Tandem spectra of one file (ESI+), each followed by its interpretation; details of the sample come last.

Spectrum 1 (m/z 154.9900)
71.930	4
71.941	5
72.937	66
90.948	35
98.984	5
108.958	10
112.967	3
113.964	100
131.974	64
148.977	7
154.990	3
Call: Reads as inorganic or metal-containing ion. Eluted at 392 s.

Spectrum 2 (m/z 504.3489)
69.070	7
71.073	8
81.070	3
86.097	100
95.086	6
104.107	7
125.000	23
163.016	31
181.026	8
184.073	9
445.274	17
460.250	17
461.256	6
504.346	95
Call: Low-mass fragments fit 104.107 C5H14NO+, 95.086 C7H11+, 86.097 C5H12N+, 69.070 C5H9+. Eluted at 382 s.

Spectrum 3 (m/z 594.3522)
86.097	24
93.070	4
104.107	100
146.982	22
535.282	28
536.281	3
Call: A weak lead: LPC 22:4, C30H54NO7P, [M+Na]+. Eluted at 385 s.

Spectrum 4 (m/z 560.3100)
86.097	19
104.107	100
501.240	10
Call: Probably LPC 18:1, C26H52NO7P, as [M+K]+. Eluted at 381 s.

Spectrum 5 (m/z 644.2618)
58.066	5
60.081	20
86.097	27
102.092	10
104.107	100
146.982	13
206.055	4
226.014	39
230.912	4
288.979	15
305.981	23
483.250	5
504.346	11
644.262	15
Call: Low-mass fragments fit 104.107 C5H14NO+, 102.092 C5H12NO+, 86.097 C5H12N+, 60.081 C3H10N+. Commonly read as 104.107 (choline), 86.097 (leucine or isoleucine immonium), though other structures fit. Eluted at 380 s.

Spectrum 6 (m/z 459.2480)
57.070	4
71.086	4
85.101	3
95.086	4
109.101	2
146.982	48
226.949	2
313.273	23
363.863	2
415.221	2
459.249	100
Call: Ion formula probably C21H41NaO7P+. Likely class: Glycerophospholipids. Eluted at 373 s.
Structure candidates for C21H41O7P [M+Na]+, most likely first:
- CCCCCCCCCCCCCCCC(=O)OCC(O)COP1(=O)OCCO1 (in silico) (0.12)
- none of these (0.88)

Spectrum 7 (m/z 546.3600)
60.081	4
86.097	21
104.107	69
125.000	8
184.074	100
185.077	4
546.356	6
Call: Low-mass fragments fit 104.107 C5H14NO+, 86.097 C5H12N+. Commonly read as 104.107 (choline), though other structures fit. Eluted at 371 s.

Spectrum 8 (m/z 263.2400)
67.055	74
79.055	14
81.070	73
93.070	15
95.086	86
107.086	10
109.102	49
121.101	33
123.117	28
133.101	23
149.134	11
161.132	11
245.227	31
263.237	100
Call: Unknown. Eluted at 379 s.

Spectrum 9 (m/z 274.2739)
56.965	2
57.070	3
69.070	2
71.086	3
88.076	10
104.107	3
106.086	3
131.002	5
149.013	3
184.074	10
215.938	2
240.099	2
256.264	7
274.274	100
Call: Mass differences fit H2O to 256.264. Low-mass fragments fit 106.086 C4H12NO2+, 104.107 C5H14NO+, 88.076 C4H10NO+, 71.086 C5H11+, 57.070 C4H9+. Commonly read as 104.107 (choline), though other structures fit. Eluted at 390 s.

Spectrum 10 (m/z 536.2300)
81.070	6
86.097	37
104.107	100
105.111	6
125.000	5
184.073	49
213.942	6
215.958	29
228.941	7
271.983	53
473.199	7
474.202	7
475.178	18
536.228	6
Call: Low-mass fragments fit 104.107 C5H14NO+, 86.097 C5H12N+, 81.070 C6H9+. Commonly read as 104.107 (choline), though other structures fit. Eluted at 378 s.

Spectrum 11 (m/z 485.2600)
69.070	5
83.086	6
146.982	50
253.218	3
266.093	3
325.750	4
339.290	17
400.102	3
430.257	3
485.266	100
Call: Low-mass fragments fit 83.086 C6H11+, 69.070 C5H9+. Eluted at 383 s.

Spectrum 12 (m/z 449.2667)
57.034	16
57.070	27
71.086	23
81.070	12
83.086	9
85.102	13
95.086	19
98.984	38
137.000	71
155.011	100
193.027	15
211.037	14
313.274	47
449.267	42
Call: Ion formula probably C22H42O7P+. This ion alone may not settle the call. Eluted at 387 s.

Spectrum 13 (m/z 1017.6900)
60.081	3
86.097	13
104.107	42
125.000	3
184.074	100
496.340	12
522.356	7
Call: Low-mass fragments fit 104.107 C5H14NO+, 86.097 C5H12N+. Commonly read as 104.107 (choline), though other structures fit. Eluted at 374 s.

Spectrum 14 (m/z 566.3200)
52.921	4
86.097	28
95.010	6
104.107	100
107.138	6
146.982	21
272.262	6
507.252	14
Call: A weak lead: LPC 20:4, C28H50NO7P, [M+Na]+. Eluted at 391 s.

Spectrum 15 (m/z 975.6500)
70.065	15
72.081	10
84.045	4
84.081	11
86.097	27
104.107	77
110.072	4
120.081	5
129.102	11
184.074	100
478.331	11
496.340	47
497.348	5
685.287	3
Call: Low-mass fragments fit 104.107 C5H14NO+, 86.097 C5H12N+, 84.081 C5H10N+, 72.081 C4H10N+, 70.065 C4H8N+. Commonly read as 104.107 (choline), 70.065 (proline immonium), though other structures fit. Eluted at 377 s.

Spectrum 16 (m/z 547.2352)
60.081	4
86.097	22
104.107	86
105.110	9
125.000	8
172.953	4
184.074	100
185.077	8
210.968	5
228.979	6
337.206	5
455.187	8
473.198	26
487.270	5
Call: Low-mass fragments fit 104.107 C5H14NO+, 86.097 C5H12N+. Commonly read as 104.107 (choline), though other structures fit. Eluted at 378 s.

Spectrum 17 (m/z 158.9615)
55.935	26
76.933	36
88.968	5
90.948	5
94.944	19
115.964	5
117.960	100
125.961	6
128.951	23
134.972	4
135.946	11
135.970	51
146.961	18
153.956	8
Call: Reads as inorganic or metal-containing ion. Eluted at 394 s.

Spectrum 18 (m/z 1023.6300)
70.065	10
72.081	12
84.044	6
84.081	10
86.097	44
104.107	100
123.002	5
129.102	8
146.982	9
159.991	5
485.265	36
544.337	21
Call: Low-mass fragments fit 104.107 C5H14NO+, 86.097 C5H12N+, 84.081 C5H10N+, 72.081 C4H10N+, 70.065 C4H8N+. Commonly read as 104.107 (choline), 86.097 (leucine or isoleucine immonium), though other structures fit. Eluted at 383 s.

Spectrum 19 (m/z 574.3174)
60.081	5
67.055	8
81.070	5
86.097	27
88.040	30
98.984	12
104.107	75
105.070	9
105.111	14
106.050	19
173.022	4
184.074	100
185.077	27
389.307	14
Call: Probably LPS 22:4, C28H48NO9P, as [M+H]+. Eluted at 388 s.

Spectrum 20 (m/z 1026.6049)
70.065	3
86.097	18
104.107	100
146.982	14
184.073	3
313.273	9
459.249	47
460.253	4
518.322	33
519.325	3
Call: Low-mass fragments fit 104.107 C5H14NO+, 86.097 C5H12N+. Commonly read as 104.107 (choline), though other structures fit. Eluted at 373 s.

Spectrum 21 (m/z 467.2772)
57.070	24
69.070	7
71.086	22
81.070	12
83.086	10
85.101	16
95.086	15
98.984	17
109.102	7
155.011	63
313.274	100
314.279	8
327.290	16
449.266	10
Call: Ion formula probably C22H44O8P+. Likely class: Glycerophospholipids. Eluted at 392 s.

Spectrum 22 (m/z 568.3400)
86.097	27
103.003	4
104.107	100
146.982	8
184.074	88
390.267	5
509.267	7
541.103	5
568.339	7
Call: Ion formula probably C28H52NNaO7P+. Likely class: Glycerophospholipids. Eluted at 384 s.

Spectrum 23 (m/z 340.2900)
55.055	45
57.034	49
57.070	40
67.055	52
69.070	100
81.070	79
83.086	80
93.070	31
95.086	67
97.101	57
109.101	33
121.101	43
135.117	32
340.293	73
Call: Low-mass fragments fit 97.101 C7H13+, 95.086 C7H11+, 83.086 C6H11+, 81.070 C6H9+, 69.070 C5H9+. Eluted at 374 s.

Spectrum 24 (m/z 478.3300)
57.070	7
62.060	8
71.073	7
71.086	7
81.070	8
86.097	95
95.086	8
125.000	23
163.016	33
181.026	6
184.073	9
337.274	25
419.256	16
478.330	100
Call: Probably LPC 16:0, C24H50NO7P, as [M+H-H2O]+. Eluted at 370 s.

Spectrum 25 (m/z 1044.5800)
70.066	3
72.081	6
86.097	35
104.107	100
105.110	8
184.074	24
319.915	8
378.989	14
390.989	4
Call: Low-mass fragments fit 104.107 C5H14NO+, 86.097 C5H12N+, 72.081 C4H10N+. Commonly read as 104.107 (choline), though other structures fit. Eluted at 372 s.

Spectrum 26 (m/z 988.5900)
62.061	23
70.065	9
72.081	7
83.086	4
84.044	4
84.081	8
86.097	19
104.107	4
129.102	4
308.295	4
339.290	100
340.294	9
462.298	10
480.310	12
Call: Low-mass fragments fit 86.097 C5H12N+, 84.081 C5H10N+, 72.081 C4H10N+, 70.065 C4H8N+, 62.061 C2H8NO+. Commonly read as 86.097 (leucine or isoleucine immonium), though other structures fit. Eluted at 377 s.

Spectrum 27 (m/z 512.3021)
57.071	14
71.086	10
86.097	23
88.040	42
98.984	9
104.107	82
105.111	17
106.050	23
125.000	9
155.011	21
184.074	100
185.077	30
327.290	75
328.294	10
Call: Low-mass fragments fit 106.050 C3H8NO3+, 104.107 C5H14NO+, 88.040 C3H6NO2+, 86.097 C5H12N+, 57.071 C4H9+. Commonly read as 104.107 (choline), though other structures fit. Eluted at 387 s.

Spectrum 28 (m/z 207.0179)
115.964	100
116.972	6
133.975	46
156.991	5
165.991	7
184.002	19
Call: Reads as inorganic or metal-containing ion. This scan alone may not settle the call. Eluted at 391 s.

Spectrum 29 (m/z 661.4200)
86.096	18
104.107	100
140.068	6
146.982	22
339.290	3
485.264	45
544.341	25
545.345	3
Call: Low-mass fragments fit 104.107 C5H14NO+, 86.096 C5H12N+. Commonly read as 104.107 (choline), 86.096 (leucine or isoleucine immonium), though other structures fit. Eluted at 383 s.

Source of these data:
Organism: Mus musculus
Instrument: Q Exactive
Preparation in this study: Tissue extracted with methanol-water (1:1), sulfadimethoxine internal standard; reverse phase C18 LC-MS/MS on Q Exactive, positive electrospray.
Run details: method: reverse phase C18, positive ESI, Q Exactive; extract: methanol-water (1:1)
Study: ABX 3D Mouse Plates 1-16
